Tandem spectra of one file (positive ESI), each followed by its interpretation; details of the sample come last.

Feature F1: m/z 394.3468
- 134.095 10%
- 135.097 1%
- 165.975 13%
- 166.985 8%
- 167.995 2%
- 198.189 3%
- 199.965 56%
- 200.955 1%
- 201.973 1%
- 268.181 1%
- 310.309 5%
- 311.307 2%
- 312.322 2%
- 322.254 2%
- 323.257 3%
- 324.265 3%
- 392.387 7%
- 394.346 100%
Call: Ion formula C28H44N+; adduct and structure open. This scan alone may not settle the call. Eluted at 9.0 min.

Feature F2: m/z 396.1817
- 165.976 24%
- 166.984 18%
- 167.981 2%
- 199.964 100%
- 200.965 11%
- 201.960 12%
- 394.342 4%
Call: Ion formula probably C21H34NS3+. This scan alone may not settle the call. Eluted at 9.1 min.

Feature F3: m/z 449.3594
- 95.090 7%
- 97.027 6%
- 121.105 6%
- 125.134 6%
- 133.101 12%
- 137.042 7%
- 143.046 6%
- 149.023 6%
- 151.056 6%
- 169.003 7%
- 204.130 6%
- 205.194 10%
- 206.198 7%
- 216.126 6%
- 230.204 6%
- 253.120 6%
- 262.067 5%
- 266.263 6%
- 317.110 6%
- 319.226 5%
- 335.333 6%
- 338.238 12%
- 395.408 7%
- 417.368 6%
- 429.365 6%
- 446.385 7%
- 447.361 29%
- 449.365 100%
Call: Fragments with one fitting formula: 133.101 C10H13+, 125.134 C9H17+. Eluted at 9.2 min.

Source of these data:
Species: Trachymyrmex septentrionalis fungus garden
MS platform: maXis
Method: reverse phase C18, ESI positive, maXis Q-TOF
Extract: dichloromethane-methanol 2:1
Latitude and longitude as deposited: 32.88 N, 81.95 W
Material: fungus garden
Study: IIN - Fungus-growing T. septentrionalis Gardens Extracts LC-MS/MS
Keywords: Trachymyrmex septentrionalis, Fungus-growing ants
